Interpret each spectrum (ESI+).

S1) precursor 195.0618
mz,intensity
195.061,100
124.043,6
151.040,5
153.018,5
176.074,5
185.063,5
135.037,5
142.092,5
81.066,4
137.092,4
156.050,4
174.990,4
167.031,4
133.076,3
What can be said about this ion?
Ion formula probably C8H12NaO4+. This scan alone may not settle the call. RT 1.8 min.

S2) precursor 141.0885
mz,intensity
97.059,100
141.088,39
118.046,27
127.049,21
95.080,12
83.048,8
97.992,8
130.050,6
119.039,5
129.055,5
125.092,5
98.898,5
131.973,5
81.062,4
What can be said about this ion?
Ion formula probably C6H14NaO2+. This scan alone may not settle the call. Much of the strong signal is not assigned to this ion. RT 1.7 min.

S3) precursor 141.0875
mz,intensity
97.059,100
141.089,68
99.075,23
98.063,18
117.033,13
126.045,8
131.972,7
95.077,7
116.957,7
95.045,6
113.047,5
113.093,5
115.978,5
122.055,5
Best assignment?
Ion formula probably C6H14NaO2+. This scan alone may not settle the call. Much of the strong signal is not assigned to this ion. RT 1.1 min.

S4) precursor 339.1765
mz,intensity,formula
181.082,100,C8H14NaO3+
337.106,97,
183.099,19,
182.087,13,
179.063,3,
279.092,3,
219.090,1,
313.036,1,
180.091,1,
217.077,1,
317.113,1,
319.077,1,
181.000,1,
253.040,1,
Best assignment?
Ion formula probably C16H28NaO6+. (p = 0.52). RT 1.8 min.

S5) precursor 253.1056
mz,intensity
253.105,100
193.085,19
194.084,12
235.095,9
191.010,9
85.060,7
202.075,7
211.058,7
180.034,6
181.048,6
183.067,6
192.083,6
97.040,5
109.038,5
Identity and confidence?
Losses from the precursor: H2O to 235.095, C3H6 to 211.058, C2H4O2 to 193.085. By mass alone: 97.040 C4H5N2O+. RT 2.0 min.

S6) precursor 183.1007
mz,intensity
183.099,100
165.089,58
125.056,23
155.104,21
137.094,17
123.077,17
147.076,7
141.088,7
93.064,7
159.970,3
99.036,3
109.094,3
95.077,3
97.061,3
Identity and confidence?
Losses from the precursor: H2O to 165.089, CO to 155.104, CH2O2 to 137.094. RT 2.1 min.

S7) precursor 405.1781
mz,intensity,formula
245.069,100,C16H9N2O+
263.079,46,C16H11N2O2+
359.173,37,C23H23N2O2+
217.076,34,C15H9N2+
199.061,21,
360.182,17,
227.060,12,
151.037,10,C8H7O3+
183.098,9,
193.075,9,C13H9N2+
303.118,9,
265.090,8,
172.091,8,
223.068,7,C10H11N2O4+
Annotation?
Ion formula probably C24H25N2O4+. This scan alone may not settle the call. (p = 0.72). RT 1.5 min.

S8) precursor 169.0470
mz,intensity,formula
169.048,100,C6H10NaO4+ (precursor)
141.053,42,C5H10NaO3+
109.023,20,
154.038,6,
127.032,5,
145.047,5,
93.067,4,
108.028,4,
123.078,4,
126.026,4,
142.093,4,
140.034,4,
151.096,3,
160.056,3,
What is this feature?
Ion formula probably C6H10NaO4+. This scan alone may not settle the call. (p = 0.72). RT 2.0 min.

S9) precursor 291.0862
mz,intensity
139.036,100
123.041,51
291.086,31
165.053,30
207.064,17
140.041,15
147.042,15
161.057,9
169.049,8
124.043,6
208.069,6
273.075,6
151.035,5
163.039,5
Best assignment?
Composition C15H15O6+; not identified further. This scan alone may not settle the call. Much of the strong signal is not assigned to this ion. RT 2.1 min.

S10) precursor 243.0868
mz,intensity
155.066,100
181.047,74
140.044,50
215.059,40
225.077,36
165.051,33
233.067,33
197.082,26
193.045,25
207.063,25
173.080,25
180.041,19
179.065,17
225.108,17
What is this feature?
Likely formula C11H14O6 ([M+H]+, ion C11H15O6+). Much of the strong signal is not assigned to this ion. RT 1.9 min.

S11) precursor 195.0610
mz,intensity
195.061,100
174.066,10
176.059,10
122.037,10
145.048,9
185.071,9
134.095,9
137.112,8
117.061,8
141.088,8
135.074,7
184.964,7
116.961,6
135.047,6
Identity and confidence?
Ion formula probably C8H12NaO4+. This scan alone may not settle the call. RT 1.8 min.

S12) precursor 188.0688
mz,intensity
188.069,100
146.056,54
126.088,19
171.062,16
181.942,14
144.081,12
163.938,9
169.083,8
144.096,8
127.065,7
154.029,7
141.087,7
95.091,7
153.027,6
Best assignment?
Composition C11H10NO2+; not identified further. This scan alone may not settle the call. RT 1.3 min.

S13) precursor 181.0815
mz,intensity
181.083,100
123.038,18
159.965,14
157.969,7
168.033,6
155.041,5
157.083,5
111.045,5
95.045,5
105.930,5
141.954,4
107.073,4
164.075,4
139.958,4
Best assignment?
Composition C8H14NaO3+; not identified further. This ion alone may not settle the call. RT 1.1 min.

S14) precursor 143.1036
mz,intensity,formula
143.104,100,C6H16NaO2+ (precursor)
125.093,60,C6H14NaO+
107.082,20,
85.059,12,
97.095,11,
83.043,5,
126.098,3,
83.079,3,
113.094,1,
81.067,1,
What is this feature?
Ion formula probably C6H16NaO2+. This ion alone may not settle the call. (p = 0.84). RT 1.5 min.

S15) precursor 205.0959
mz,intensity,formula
188.069,100,C11H10NO2+
146.057,29,
189.073,15,
205.095,12,C11H13N2O2+ (precursor)
147.048,6,
187.095,6,
181.057,3,
132.077,3,
180.076,3,
115.049,3,
163.036,3,
112.022,3,
132.105,3,
141.091,3,
Which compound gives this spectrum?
[M+H]+ of C11H12N2O2, probably Tryptophan, NC(Cc1c[nH]c2ccccc12)C(=O)O. This scan alone may not settle the call. (p = 0.87). RT 1.3 min.
Ranked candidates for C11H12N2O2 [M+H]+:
- Tryptophan, NC(Cc1c[nH]c2ccccc12)C(=O)O 0.87
- something else 0.13

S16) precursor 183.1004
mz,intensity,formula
183.100,100,C10H15O3+ (precursor)
165.090,40,C10H13O2+
125.056,24,
137.095,15,C9H13O+
155.106,10,C9H15O2+
123.077,9,
99.041,7,
147.080,5,C10H11O+
93.066,5,
141.089,4,C8H13O2+
95.080,4,
127.071,4,
159.967,3,
166.092,3,
Annotation?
Ion formula probably C10H15O3+. (p = 0.81). RT 2.1 min.

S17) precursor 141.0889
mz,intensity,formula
141.087,100,C6H14NaO2+ (precursor)
97.061,89,C4H10NaO+
123.078,28,C6H12NaO+
95.080,18,
127.028,12,
103.024,12,
97.043,11,
130.035,11,
129.037,10,
95.045,10,C4H8NaO+
112.952,10,
125.961,8,
99.077,8,
113.061,7,
Identity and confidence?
Ion formula probably C6H14NaO2+. (p = 0.60). RT 1.1 min.
Ranked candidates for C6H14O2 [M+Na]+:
- 2-Butoxyethanol, CCCCOCCO 0.36
- 1,2-Hexanediol, CCCCC(O)CO 0.03
- something else 0.61

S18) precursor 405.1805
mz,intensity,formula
245.069,100,C16H9N2O+
199.064,32,
263.079,29,C16H11N2O2+
217.071,28,
359.174,19,C23H23N2O2+
263.057,18,
163.073,14,
264.077,13,
188.073,12,
211.059,11,
246.077,11,
179.082,9,C9H11N2O2+
285.046,9,
235.085,9,C15H11N2O+
Annotation?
Ion formula probably C24H25N2O4+. This scan alone may not settle the call. (p = 0.79). RT 1.4 min.

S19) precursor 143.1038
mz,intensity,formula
143.103,100,C6H16NaO2+ (precursor)
125.093,56,C6H14NaO+
85.059,16,
107.082,15,
97.097,10,
83.081,7,
126.095,3,
83.044,2,
115.107,1,
Annotation?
Ion formula probably C6H16NaO2+. This ion alone may not settle the call. (p = 0.83). RT 1.5 min.

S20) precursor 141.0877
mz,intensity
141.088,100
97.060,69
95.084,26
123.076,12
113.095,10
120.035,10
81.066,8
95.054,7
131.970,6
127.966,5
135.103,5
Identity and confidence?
Ion formula probably C6H14NaO2+. This scan alone may not settle the call. RT 1.1 min.

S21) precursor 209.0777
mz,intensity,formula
209.076,100,
149.058,45,C7H10NaO2+
105.029,16,C5H6NaO+
131.083,9,
199.022,7,
207.070,7,
166.123,7,
169.026,6,
193.077,5,
150.088,5,
185.045,5,
Which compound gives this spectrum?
Ion formula probably C9H14NaO4+. This scan alone may not settle the call. (p = 0.79). RT 1.8 min.

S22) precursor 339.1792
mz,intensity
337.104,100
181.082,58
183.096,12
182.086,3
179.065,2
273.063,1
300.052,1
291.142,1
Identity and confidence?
Ion formula probably C16H28NaO6+. Much of the strong signal is not assigned to this ion. RT 1.7 min.

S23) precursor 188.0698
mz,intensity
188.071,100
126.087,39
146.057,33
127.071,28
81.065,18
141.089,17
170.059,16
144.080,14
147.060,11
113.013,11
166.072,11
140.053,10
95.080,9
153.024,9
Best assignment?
Composition C11H10NO2+; not identified further. This scan alone may not settle the call. Much of the strong signal is not assigned to this ion. RT 1.3 min.

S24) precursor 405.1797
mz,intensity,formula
245.069,100,C16H9N2O+
263.080,98,C16H11N2O2+
359.176,46,C23H23N2O2+
199.063,33,
217.072,22,
246.076,11,C13H12NO4+
219.080,8,C16H11O+
235.082,8,
254.014,7,
341.181,7,
259.073,6,
255.057,6,
343.068,6,
264.082,5,
Which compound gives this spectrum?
Ion formula probably C24H25N2O4+. This scan alone may not settle the call. (p = 0.76). RT 1.5 min.

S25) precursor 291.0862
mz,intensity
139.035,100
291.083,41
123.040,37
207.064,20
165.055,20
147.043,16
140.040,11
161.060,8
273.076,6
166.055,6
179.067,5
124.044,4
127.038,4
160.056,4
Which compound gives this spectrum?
Composition C15H15O6+; not identified further. This scan alone may not settle the call. Much of the strong signal is not assigned to this ion. RT 2.1 min.

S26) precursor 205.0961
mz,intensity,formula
188.069,100,C11H10NO2+
146.057,15,
205.095,14,C11H13N2O2+ (precursor)
189.072,12,
170.057,3,
144.078,3,
159.089,2,
132.077,2,
118.061,1,
147.061,1,
99.078,1,
133.100,1,
What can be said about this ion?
[M+H]+ of C11H12N2O2, probably Tryptophan, NC(Cc1c[nH]c2ccccc12)C(=O)O. This scan alone may not settle the call. (p = 0.71). RT 1.3 min.
Ranked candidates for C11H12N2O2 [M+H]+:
- Tryptophan, NC(Cc1c[nH]c2ccccc12)C(=O)O 0.71
- something else 0.29

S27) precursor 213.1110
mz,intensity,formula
169.084,100,C9H13O3+
213.111,74,C11H17O4+ (precursor)
195.102,62,C11H15O3+
151.073,26,
153.088,26,
177.090,21,C11H13O2+
155.051,16,
105.026,15,
178.090,14,
169.061,14,
141.051,12,
133.064,11,C9H9O+
134.064,11,
135.082,11,C9H11O+
Annotation?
Ion formula probably C11H17O4+. (p = 0.59). RT 2.0 min.

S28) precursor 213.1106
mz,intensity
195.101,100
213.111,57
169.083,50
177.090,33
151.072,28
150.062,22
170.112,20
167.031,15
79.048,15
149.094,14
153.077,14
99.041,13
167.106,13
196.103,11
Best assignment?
Ion formula probably C11H17O4+. RT 2.0 min.

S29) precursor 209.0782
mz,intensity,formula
209.077,100,C9H14NaO4+ (precursor)
149.057,33,C7H10NaO2+
105.029,7,C5H6NaO+
207.058,4,
193.111,3,
154.060,3,
183.072,3,
200.040,3,
149.024,3,
135.081,3,C9H11O+
177.031,3,
177.063,3,
186.987,2,
102.964,2,
What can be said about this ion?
Ion formula probably C9H14NaO4+. (p = 0.61). RT 1.2 min.

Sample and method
Species: Homo sapiens
Mass spectrometer: maXis
Sample metadata: clinical group: healthy; material: skin
Title: DrugMetabolism
MassIVE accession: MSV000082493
